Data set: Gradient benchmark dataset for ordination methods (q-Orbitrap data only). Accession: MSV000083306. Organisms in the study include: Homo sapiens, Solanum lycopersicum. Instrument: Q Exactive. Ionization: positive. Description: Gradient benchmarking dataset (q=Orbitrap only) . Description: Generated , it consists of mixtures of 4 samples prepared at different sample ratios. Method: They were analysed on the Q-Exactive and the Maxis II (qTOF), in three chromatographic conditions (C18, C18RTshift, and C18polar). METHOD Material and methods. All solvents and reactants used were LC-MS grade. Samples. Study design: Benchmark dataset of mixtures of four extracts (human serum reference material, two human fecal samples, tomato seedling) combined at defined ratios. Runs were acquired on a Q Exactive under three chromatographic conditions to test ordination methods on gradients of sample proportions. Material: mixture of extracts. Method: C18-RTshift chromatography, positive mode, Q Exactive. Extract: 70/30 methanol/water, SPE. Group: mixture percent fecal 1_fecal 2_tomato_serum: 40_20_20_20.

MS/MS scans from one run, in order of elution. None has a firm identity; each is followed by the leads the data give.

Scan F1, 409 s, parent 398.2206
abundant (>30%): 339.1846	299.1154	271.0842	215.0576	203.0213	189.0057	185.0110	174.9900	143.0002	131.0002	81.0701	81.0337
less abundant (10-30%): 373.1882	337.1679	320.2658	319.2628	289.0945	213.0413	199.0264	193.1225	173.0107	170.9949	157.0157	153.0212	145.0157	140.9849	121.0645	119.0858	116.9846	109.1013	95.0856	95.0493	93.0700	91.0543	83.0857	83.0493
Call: Low-mass fragments fit 121.0645 C8H9O+, 119.0858 C9H11+, 109.1013 C8H13+, 95.0856 C7H11+, 95.0493 C6H7O+, 93.0700 C7H9+, 91.0543 C7H7+, 83.0857 C6H11+, 83.0493 C5H7O+, 81.0701 C6H9+, 81.0337 C5H5O+. Often a marker: 91.0543 (benzyl or tropylium); isomers are possible.

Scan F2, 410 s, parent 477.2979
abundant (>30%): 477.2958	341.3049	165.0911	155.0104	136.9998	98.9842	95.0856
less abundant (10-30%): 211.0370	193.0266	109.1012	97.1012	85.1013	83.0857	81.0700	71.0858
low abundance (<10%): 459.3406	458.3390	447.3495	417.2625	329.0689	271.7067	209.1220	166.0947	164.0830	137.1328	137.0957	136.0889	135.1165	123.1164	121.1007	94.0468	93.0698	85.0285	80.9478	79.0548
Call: Probably LPG 18:0, C24H49O9P, as [M+H-2H2O]+.
Assigned peaks: 71.0858 C5H11+ | 81.0700 C6H9+ | 83.0857 C6H11+ | 85.0285 C4H5O2+ | 85.1013 C6H13+ | 93.0698 C7H9+ | 95.0856 C7H11+ | 97.1012 C7H13+ | 98.9842 H4O4P+ | 109.1012 C8H13+ | 136.9998 C3H6O4P+ | 137.0957 C9H13O+ | 137.1328 C10H17+ | 155.0104 C3H8O5P+ | 165.0911 C10H13O2+ | 193.0266 C6H10O5P+ | 211.0370 C6H12O6P+ | 341.3049 C21H41O3+ | 477.2958 C24H46O7P+ (precursor)

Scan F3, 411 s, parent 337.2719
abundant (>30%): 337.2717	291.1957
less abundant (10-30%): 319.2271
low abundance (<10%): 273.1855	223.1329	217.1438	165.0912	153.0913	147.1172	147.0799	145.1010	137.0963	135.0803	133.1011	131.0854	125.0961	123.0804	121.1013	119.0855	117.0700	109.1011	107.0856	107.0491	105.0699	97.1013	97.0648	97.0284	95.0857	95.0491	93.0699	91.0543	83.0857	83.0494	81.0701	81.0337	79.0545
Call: Low-mass fragments fit 135.0803 C9H11O+, 131.0854 C10H11+, 125.0961 C8H13O+, 119.0855 C9H11+, 109.1011 C8H13+, 107.0856 C8H11+, 105.0699 C8H9+, 97.1013 C7H13+, 95.0857 C7H11+, 93.0699 C7H9+, 91.0543 C7H7+, 83.0857 C6H11+, 81.0701 C6H9+, 79.0545 C6H7+.

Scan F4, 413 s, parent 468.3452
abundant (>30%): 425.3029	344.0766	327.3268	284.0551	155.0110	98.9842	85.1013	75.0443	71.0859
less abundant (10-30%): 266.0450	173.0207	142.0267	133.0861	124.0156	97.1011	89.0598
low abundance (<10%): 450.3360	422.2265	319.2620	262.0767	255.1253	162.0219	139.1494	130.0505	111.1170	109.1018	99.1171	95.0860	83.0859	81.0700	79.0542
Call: A weak lead: LPE O-18:0, C23H50NO6P, [M+H]+.
Assigned peaks: 71.0859 C5H11+ | 75.0443 C3H7O2+ | 79.0542 C6H7+ | 81.0700 C6H9+ | 83.0859 C6H11+ | 85.1013 C6H13+ | 95.0860 C7H11+ | 97.1011 C7H13+ | 98.9842 H4O4P+ | 99.1171 C7H15+ | 109.1018 C8H13+ | 111.1170 C8H15+ | 124.0156 C2H7NO3P+ | 130.0505 C5H8NO3+ | 142.0267 C2H9NO4P+ | 155.0110 C3H8O5P+ | 173.0207 C3H10O6P+ | 327.3268 C21H43O2+ | 425.3029 C21H46O6P+

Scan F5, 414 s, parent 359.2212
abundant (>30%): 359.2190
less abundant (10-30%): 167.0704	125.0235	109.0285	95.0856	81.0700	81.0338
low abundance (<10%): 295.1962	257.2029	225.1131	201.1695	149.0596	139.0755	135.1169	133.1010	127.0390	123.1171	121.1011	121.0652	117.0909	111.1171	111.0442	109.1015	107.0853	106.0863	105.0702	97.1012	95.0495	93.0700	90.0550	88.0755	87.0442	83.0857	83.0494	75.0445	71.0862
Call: Low-mass fragments fit 167.0704 C9H11O3+, 139.0755 C8H11O2+, 127.0390 C6H7O3+, 125.0235 C6H5O3+, 121.0652 C8H9O+, 117.0909 C6H13O2+, 111.1171 C8H15+, 111.0442 C6H7O2+, 109.1015 C8H13+, 109.0285 C6H5O2+, 107.0853 C8H11+, 106.0863 C4H12NO2+, 105.0702 C8H9+, 97.1012 C7H13+, 95.0856 C7H11+, 95.0495 C6H7O+, 93.0700 C7H9+, 90.0550 C3H8NO2+, 88.0755 C4H10NO+, 87.0442 C4H7O2+, 83.0857 C6H11+, 83.0494 C5H7O+, 81.0700 C6H9+, 81.0338 C5H5O+, 75.0445 C3H7O2+.

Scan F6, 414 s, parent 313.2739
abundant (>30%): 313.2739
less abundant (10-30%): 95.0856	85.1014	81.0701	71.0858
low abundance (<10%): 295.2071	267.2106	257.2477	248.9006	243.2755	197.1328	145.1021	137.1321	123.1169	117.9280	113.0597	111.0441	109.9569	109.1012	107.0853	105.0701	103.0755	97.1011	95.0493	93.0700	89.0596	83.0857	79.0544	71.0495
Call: Probably MG 16:0, C19H38O4, as [M+H-H2O]+.
Assigned peaks: 71.0495 C4H7O+ | 71.0858 C5H11+ | 79.0544 C6H7+ | 81.0701 C6H9+ | 83.0857 C6H11+ | 85.1014 C6H13+ | 93.0700 C7H9+ | 95.0493 C6H7O+ | 95.0856 C7H11+ | 97.1011 C7H13+ | 103.0755 C5H11O2+ | 105.0701 C8H9+ | 107.0853 C8H11+ | 109.1012 C8H13+ | 111.0441 C6H7O2+ | 113.0597 C6H9O2+ | 137.1321 C10H17+ | 145.1021 C11H13+ | 257.2477 C16H33O2+ | 313.2739 C19H37O3+ (precursor)

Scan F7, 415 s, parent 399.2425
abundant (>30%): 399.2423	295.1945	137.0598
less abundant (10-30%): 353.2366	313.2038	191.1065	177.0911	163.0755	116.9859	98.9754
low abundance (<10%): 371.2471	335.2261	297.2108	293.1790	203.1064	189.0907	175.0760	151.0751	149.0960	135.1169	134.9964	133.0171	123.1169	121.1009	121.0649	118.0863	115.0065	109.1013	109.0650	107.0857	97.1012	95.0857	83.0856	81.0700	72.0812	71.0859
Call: Neutral losses: CH2O2 to 353.2366. Low-mass fragments fit 149.0960 C10H13O+, 137.0598 C8H9O2+, 109.1013 C8H13+, 97.1012 C7H13+, 95.0857 C7H11+, 83.0856 C6H11+, 81.0700 C6H9+, 72.0812 C4H10N+. Ranked ion formulas (unconfirmed): C19H35N4O3S+ (score 0.18, explains 79%).

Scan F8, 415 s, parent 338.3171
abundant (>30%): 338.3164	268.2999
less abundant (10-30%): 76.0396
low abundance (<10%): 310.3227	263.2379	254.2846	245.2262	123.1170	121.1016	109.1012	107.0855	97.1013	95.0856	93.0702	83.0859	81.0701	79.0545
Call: Ranked ion formulas (unconfirmed): C20H40N3O+ (score 0.53, explains 91%). The first would be C20H39N3O as [M+H]+. Assuming C20H40N3O+: fragments: 268.2999 C18H38N+, 254.2846 C17H36N+, 109.1012 C8H13+, 95.0856 C7H11+, 81.0701 C6H9+.

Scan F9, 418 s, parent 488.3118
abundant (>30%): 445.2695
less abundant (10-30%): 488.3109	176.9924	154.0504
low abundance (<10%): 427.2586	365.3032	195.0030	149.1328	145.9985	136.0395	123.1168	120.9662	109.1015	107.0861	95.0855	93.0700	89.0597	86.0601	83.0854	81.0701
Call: A weak lead: LPE O-18:1, C23H48NO6P, [M+Na]+.
Assigned peaks: 81.0701 C6H9+ | 86.0601 C4H8NO+ | 95.0855 C7H11+ | 136.0395 C7H6NO2+ | 145.9985 C2H6NNaO3P+ | 154.0504 C7H8NO3+ | 176.9924 C3H7NaO5P+ | 427.2586 C21H41NaO5P+ | 445.2695 C21H43NaO6P+ | 488.3109 C23H48NNaO6P+ (precursor)

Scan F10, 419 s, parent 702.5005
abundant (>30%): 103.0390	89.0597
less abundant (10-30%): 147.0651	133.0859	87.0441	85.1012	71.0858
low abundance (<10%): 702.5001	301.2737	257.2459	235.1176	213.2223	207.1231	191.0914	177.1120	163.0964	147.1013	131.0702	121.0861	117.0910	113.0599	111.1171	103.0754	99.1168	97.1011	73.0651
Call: [M+NH4]+ of C34H68O13; a weak lead is CCCCCCCCCCCCOCCOCCOCCOCCOCCOCCOCCOCCOCCOCCOCC(=O)O or something close to it.
Structure candidates for C34H68O13 [M+NH4]+, most likely first: CCCCCCCCCCCCOCCOCCOCCOCCOCCOCCOCCOCCOCCOCCOCC(=O)O: 0.36 | other: 0.64
Assigned peaks: 71.0858 C5H11+ | 73.0651 C4H9O+ | 85.1012 C6H13+ | 87.0441 C4H7O2+ | 89.0597 C4H9O2+ | 97.1011 C7H13+ | 103.0390 C4H7O3+ | 103.0754 C5H11O2+ | 117.0910 C6H13O2+ | 131.0702 C6H11O3+ | 147.0651 C6H11O4+ | 177.1120 C8H17O4+ | 191.0914 C8H15O5+ | 235.1176 C10H19O6+ | 702.5001 C34H72NO13+ (precursor)

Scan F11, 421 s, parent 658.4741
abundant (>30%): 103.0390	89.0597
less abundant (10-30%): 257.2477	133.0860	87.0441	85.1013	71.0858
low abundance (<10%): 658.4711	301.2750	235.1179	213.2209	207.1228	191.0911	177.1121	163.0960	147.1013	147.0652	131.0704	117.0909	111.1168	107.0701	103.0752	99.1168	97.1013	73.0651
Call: [M+NH4]+ of C32H64O12; a weak lead is CCCCCCCCCCCCOCCOCCOCCOCCOCCOCCOCCOCCOCCOCC(=O)O or something close to it.
Structure candidates for C32H64O12 [M+NH4]+, most likely first: CCCCCCCCCCCCOCCOCCOCCOCCOCCOCCOCCOCCOCCOCC(=O)O: 0.36 | other: 0.64
Assigned peaks: 71.0858 C5H11+ | 73.0651 C4H9O+ | 85.1013 C6H13+ | 87.0441 C4H7O2+ | 89.0597 C4H9O2+ | 103.0390 C4H7O3+ | 103.0752 C5H11O2+ | 117.0909 C6H13O2+ | 131.0704 C6H11O3+ | 147.0652 C6H11O4+ | 177.1121 C8H17O4+ | 235.1179 C10H19O6+ | 257.2477 C16H33O2+ | 658.4711 C32H68NO12+ (precursor)

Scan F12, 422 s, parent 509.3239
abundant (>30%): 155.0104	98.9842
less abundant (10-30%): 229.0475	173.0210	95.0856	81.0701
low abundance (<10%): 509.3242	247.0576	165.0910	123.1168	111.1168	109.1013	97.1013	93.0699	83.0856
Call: A weak lead: LPG O-19:2, C25H49O8P, [M+H]+.
Assigned peaks: 81.0701 C6H9+ | 83.0856 C6H11+ | 95.0856 C7H11+ | 97.1013 C7H13+ | 98.9842 H4O4P+ | 109.1013 C8H13+ | 155.0104 C3H8O5P+ | 173.0210 C3H10O6P+ | 229.0475 C6H14O7P+ | 247.0576 C6H16O8P+ | 509.3242 C25H50O8P+ (precursor)

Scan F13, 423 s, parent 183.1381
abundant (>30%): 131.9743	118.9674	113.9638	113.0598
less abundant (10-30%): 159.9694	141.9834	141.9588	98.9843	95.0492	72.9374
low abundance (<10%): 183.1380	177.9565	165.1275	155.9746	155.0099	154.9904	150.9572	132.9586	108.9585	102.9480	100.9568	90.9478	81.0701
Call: Ion C11H19O2+, likely [M+H]+ of C11H18O2; structure open. Some main peaks are unassigned, so the spectrum may be mixed.

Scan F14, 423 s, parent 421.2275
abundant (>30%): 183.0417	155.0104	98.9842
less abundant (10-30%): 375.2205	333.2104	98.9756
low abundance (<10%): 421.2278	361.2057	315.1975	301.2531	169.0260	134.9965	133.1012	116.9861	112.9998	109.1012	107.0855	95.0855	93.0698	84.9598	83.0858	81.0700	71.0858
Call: Low-mass fragments fit 95.0855 C7H11+, 81.0700 C6H9+. Ranked ion formulas (unconfirmed): C20H39O5P2+ (score 0.10, explains 91%).

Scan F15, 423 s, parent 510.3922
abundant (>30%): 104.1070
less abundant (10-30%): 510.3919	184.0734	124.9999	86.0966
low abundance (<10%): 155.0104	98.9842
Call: Probably LPC O-18:0, C26H56NO6P, as [M+H]+.
Assigned peaks: 86.0966 C5H12N+ | 104.1070 C5H14NO+ | 124.9999 C2H6O4P+ | 184.0734 C5H15NO4P+ | 510.3919 C26H57NO6P+ (precursor)

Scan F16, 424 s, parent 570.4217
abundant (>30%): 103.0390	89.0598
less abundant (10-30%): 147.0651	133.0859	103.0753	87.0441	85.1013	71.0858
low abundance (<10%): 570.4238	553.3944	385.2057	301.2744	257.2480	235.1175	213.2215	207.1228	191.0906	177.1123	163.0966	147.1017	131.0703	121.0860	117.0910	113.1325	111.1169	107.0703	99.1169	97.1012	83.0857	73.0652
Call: [M+NH4]+ of C28H56O10; a weak lead is CCCCCCCCCCCCOCCOCCOCCOCCOCCOCCOCCOCC(=O)O or something close to it. Class: Carboxylic acids and derivatives.
Structure candidates for C28H56O10 [M+NH4]+, most likely first: CCCCCCCCCCCCOCCOCCOCCOCCOCCOCCOCCOCC(=O)O: 0.39 | other: 0.61
Assigned peaks: 71.0858 C5H11+ | 73.0652 C4H9O+ | 85.1013 C6H13+ | 87.0441 C4H7O2+ | 89.0598 C4H9O2+ | 103.0390 C4H7O3+ | 103.0753 C5H11O2+ | 111.1169 C8H15+ | 117.0910 C6H13O2+ | 131.0703 C6H11O3+ | 147.0651 C6H11O4+ | 147.1017 C7H15O3+ | 177.1123 C8H17O4+ | 191.0906 C8H15O5+ | 235.1175 C10H19O6+ | 257.2480 C16H33O2+ | 301.2744 C18H37O3+ | 570.4238 C28H60NO10+ (precursor)
